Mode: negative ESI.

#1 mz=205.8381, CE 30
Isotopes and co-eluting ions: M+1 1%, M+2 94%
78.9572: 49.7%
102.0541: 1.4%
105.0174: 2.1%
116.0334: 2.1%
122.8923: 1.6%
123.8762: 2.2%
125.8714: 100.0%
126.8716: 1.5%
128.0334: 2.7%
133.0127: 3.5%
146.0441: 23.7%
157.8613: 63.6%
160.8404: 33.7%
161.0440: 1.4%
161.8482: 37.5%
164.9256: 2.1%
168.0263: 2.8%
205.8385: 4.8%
Likely inorganic or metal-containing ion. Estimated probability 0.80. Retention time: 1.3 min.

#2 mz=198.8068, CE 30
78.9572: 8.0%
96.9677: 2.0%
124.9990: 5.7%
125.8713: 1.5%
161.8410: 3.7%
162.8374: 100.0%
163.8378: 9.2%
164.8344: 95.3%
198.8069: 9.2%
Likely inorganic or metal-containing ion. Estimated probability 0.80. The spectrum may be mixed. Retention time: 1.3 min.

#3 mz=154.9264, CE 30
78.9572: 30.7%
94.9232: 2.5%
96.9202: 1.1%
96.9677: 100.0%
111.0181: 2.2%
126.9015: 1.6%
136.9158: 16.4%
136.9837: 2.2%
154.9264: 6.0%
Likely inorganic or metal-containing ion. Estimated probability 0.80. Retention time: 1.3 min.

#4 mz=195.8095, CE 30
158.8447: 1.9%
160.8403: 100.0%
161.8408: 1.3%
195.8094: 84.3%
Likely inorganic or metal-containing ion. Estimated probability 0.80. Retention time: 1.3 min.

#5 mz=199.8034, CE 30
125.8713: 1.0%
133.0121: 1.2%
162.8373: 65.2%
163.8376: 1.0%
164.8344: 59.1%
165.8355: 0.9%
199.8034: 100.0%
Likely inorganic or metal-containing ion. This scan alone may not settle the call. Estimated probability 0.78. Retention time: 1.3 min.

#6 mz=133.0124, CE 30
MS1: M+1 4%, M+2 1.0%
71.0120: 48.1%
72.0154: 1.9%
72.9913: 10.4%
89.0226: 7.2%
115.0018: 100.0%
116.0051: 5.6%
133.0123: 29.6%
Mass differences fit H2O to 115.0018, C2H4O2 to 72.9913. Retention time: 1.3 min.

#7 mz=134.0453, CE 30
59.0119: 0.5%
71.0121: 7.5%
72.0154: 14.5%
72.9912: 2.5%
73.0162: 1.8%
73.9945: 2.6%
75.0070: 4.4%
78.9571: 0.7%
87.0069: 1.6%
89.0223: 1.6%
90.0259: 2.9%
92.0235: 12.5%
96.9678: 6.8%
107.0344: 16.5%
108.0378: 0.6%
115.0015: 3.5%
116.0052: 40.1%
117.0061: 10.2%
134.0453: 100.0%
Mass differences fit HCN to 107.0344. The spectrum may be mixed. Retention time: 1.3 min.

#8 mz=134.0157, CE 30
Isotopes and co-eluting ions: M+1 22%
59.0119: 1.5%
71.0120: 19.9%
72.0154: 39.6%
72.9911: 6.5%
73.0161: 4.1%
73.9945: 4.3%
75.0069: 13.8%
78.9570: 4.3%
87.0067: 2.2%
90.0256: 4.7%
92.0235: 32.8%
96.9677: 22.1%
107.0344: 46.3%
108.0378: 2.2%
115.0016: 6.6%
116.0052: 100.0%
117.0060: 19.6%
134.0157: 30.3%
Mass differences fit H2O to 116.0052. Retention time: 1.3 min.

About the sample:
Source: Homo sapiens
Study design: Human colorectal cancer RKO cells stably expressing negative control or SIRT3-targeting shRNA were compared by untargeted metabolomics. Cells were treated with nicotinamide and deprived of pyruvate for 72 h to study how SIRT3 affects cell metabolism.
Strain: RKO
Genotype: wild type (negative control shRNA)
Method: negative mode, HSS T3 reversed phase
Time: 72 h pyruvate deprivation
Material: colorectal cancer cells
Treatment: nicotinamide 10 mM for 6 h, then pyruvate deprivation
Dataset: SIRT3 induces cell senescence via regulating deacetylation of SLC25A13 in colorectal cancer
